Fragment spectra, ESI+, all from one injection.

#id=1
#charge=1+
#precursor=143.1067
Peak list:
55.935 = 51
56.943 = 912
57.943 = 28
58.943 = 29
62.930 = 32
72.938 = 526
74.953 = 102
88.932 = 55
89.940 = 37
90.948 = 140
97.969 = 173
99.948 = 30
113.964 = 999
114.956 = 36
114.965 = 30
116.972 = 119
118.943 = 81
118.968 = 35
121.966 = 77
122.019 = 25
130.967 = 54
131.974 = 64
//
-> Reads as inorganic or metal-containing ion. Estimated probability 0.80. RT 14 s.

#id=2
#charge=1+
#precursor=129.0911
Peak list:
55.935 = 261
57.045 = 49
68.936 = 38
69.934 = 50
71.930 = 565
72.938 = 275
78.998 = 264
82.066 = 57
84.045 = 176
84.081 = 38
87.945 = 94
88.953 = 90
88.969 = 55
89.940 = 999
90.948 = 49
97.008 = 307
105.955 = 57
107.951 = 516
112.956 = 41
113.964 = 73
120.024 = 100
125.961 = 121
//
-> Ion formula C7H13O2+; adduct and structure open. This scan alone may not settle the call. Some main peaks are unassigned, so the spectrum may be mixed. RT 14 s.

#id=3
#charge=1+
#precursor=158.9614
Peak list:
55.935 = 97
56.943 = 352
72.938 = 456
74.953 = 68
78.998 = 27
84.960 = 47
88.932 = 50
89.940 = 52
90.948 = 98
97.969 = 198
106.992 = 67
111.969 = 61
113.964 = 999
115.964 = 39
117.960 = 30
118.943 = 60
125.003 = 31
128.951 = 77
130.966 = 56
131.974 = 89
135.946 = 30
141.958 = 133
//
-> Reads as inorganic or metal-containing ion. Estimated probability 0.80. RT 14 s.

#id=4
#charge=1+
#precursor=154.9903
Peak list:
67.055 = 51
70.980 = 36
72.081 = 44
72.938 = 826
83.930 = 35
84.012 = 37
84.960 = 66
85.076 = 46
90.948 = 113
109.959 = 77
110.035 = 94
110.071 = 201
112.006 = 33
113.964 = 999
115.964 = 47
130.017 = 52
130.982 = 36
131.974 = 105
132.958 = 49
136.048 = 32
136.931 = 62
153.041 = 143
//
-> Likely iron adduct ion: FeC4H7N2O+. Estimated probability 0.94. RT 15 s.

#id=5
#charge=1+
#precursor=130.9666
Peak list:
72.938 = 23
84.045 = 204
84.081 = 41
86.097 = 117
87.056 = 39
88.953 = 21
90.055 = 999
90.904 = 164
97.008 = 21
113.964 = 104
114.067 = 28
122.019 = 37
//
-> Likely iron adduct ion: FeC2H5NO2+. This scan alone may not settle the call. Estimated probability 0.95. RT 15 s.

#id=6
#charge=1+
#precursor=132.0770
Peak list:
56.943 = 28
72.938 = 26
74.024 = 33
84.045 = 69
86.097 = 121
87.056 = 45 (C3H7N2O+ loss of CH3NO)
90.055 = 999 (C3H8NO2+ loss of CH2N2)
90.904 = 173
91.059 = 33
92.900 = 32
104.963 = 24
113.964 = 108
114.067 = 24
122.019 = 40
132.077 = 539 (C4H10N3O2+ (precursor))
//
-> Likely Creatine, CN(CC(=O)O)C(=N)N (C4H9N3O2, [M+H]+). Estimated probability 0.81. RT 15 s.
Possible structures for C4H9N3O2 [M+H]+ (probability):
Creatine, CN(CC(=O)O)C(=N)N 0.81
other 0.19

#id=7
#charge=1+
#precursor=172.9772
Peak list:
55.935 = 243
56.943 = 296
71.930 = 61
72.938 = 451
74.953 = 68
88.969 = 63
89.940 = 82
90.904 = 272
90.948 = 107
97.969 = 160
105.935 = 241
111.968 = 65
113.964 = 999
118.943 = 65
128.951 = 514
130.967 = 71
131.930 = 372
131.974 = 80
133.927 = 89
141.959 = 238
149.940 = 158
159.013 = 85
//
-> Reads as inorganic or metal-containing ion. Estimated probability 0.80. RT 15 s.

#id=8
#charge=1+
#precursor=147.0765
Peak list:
56.050 = 37
58.066 = 20
60.939 = 37
72.081 = 208 (C4H10N+ loss of CHNO3)
84.045 = 999 (C4H6NO+ loss of CH5NO2)
84.081 = 177
84.960 = 25
85.029 = 21
85.048 = 37
87.045 = 24
100.112 = 63
102.055 = 165 (C4H8NO2+ loss of CH3NO)
112.112 = 44
116.952 = 37
118.967 = 128
120.965 = 23
123.964 = 46
130.050 = 342 (C5H8NO3+ loss of NH3)
130.086 = 38
131.053 = 20
//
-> Likely Glutamine, NC(=O)CCC(N)C(=O)O (C5H10N2O3, [M+H]+). Estimated probability 0.89. RT 15 s.
Possible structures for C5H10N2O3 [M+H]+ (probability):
Glutamine, NC(=O)CCC(N)C(=O)O 0.89
other 0.11

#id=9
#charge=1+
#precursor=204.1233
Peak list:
55.935 = 40
56.966 = 71
60.081 = 127 (C3H10N+)
72.938 = 27
84.960 = 67
85.029 = 999 (C4H5O2+)
86.032 = 43
105.935 = 37
113.964 = 26
128.951 = 118
133.975 = 41
145.050 = 91 (C6H9O4+ loss of C3H9N)
146.962 = 29
156.975 = 50
163.968 = 72
170.914 = 30
179.991 = 51
181.979 = 228
189.001 = 53
190.997 = 81
199.990 = 107
204.123 = 310 (C9H18NO4+ (precursor))
//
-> [M]+ of C9H18NO4; best candidate, uncertain: Acetylcarnitine, CC(=O)OC(CC(=O)O)C[N+](C)(C)C. Estimated probability 0.58. RT 16 s.
Possible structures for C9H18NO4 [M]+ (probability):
Acetylcarnitine, CC(=O)OC(CC(=O)O)C[N+](C)(C)C 0.58
other 0.42

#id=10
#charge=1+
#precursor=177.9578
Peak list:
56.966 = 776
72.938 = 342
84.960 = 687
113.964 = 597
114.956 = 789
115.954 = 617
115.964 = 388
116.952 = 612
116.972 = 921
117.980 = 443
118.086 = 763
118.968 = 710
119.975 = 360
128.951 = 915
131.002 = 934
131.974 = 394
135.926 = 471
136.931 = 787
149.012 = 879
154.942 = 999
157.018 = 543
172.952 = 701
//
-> Reads as inorganic or metal-containing ion. Estimated probability 0.80. RT 17 s.

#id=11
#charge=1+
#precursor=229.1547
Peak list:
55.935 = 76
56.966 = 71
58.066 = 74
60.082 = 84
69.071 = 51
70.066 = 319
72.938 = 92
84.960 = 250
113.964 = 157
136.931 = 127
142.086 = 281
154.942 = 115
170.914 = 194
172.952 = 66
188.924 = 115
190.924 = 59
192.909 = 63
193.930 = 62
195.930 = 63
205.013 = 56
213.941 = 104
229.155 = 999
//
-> Best ion formula, uncertain: C11H21N2O3+. RT 17 s.

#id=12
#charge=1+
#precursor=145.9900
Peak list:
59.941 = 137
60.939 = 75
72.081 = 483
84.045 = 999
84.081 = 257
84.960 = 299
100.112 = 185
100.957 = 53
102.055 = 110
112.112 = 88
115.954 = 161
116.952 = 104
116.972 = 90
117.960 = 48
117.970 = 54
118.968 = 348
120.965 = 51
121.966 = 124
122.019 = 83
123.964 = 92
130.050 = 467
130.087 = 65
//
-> No confident match or formula. RT 17 s.

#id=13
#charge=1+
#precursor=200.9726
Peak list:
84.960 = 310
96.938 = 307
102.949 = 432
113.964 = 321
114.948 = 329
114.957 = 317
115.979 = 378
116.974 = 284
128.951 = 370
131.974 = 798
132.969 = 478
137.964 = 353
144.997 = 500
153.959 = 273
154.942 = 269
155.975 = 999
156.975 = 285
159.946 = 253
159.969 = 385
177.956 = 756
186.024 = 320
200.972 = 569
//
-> Reads as inorganic or metal-containing ion. Estimated probability 0.65. RT 17 s.

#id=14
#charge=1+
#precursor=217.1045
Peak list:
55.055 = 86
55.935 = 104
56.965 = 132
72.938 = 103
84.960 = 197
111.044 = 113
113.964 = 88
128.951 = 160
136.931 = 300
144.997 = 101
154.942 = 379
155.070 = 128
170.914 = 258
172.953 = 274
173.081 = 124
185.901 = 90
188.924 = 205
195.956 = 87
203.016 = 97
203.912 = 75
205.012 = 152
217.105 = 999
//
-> Best ion formula, uncertain: C8H18NaO5+. This spectrum alone may not be enough to confirm it. Some main peaks are unassigned, so the spectrum may be mixed. RT 17 s.

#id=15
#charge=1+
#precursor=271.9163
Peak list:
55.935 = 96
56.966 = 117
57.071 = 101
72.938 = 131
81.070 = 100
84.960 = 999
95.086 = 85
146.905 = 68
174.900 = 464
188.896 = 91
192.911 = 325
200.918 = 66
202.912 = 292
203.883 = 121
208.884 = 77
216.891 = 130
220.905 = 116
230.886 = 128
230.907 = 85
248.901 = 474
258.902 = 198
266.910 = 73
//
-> Reads as inorganic or metal-containing ion. Estimated probability 0.80. RT 17 s.

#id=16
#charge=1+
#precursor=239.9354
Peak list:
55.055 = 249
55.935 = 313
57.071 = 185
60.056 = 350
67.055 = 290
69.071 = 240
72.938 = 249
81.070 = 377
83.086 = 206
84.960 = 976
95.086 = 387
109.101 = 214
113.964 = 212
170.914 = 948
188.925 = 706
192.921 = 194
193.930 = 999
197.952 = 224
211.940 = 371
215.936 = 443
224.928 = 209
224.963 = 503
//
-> Reads as inorganic or metal-containing ion. Estimated probability 0.65. RT 18 s.

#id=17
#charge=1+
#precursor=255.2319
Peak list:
55.055 = 380 (C4H7+)
56.966 = 155
57.071 = 546 (C4H9+)
67.055 = 406 (C5H7+)
69.071 = 556 (C5H9+)
71.086 = 278 (C5H11+)
72.938 = 231
81.070 = 472 (C6H9+)
83.086 = 365 (C6H11+)
84.960 = 999
93.070 = 281 (C7H9+)
95.086 = 436 (C7H11+)
97.065 = 187 (C6H9O+)
97.102 = 288 (C7H13+)
107.086 = 189 (C8H11+)
109.101 = 228 (C8H13+)
121.101 = 198 (C9H13+)
176.933 = 268
200.918 = 186
219.211 = 201 (C16H27+ loss of 2 H2O)
232.925 = 379
242.928 = 260
//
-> Ion formula C16H31O2+; adduct and structure open. Estimated probability 1.00. RT 18 s.

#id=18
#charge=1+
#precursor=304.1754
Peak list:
55.935 = 56
69.034 = 120 (C4H5O+)
72.938 = 49
84.960 = 163
113.060 = 999 (C6H9O2+)
114.063 = 65
174.900 = 34
180.888 = 77
190.873 = 40
195.876 = 33
197.891 = 79
201.865 = 50
208.883 = 168
226.893 = 64
253.881 = 42
264.873 = 84
280.868 = 38
281.911 = 53
//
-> [M+NH4]+ of C14H22O6; best candidate, uncertain: C=C(C)C(=O)OCCOCCOCCOC(=O)C(=C)C. Estimated probability 0.62. RT 18 s.
Possible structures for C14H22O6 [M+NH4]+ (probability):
C=C(C)C(=O)OCCOCCOCCOC(=O)C(=C)C 0.62
other 0.38

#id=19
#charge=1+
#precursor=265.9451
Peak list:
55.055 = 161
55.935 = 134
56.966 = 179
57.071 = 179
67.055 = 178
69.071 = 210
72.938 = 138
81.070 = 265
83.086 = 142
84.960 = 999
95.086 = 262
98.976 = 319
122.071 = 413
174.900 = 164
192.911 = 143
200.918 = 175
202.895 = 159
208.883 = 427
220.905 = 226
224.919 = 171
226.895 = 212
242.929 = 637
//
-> Small ions: 57.071 C4H9+, 55.055 C4H7+. RT 18 s.

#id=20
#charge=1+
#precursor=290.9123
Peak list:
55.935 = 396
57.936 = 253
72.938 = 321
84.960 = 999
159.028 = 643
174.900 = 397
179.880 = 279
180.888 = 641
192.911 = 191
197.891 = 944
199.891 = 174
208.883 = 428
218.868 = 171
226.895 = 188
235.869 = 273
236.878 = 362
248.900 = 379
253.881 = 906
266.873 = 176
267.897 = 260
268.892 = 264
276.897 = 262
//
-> Reads as inorganic or metal-containing ion. Estimated probability 0.80. RT 18 s.

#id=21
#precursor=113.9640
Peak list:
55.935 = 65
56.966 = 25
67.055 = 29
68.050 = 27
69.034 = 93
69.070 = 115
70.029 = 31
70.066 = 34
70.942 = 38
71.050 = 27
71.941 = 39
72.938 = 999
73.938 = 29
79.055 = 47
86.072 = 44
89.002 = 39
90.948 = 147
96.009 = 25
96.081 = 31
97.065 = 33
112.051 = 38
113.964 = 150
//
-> Likely iron adduct ion: FeC2H4NO+. This scan alone may not settle the call. Estimated probability 0.95. RT 19 s.

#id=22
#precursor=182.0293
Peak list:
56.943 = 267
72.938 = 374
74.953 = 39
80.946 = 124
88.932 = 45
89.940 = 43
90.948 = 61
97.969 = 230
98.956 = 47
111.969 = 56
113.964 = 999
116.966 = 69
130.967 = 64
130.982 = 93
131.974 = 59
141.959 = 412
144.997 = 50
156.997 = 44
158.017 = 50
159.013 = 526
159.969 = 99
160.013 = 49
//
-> Reads as inorganic or metal-containing ion. Estimated probability 0.80. RT 19 s.

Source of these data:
Organism: Mus musculus
Instrument: Q Exactive
Preparation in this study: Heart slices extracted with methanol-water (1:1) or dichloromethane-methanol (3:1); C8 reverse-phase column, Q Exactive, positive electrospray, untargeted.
Extract: methanol-water (1:1)
Latitude and longitude as deposited: 35.19 N, 97.44 W
Material: heart slices
Method: C8 column, positive mode, Q Exactive
Dataset: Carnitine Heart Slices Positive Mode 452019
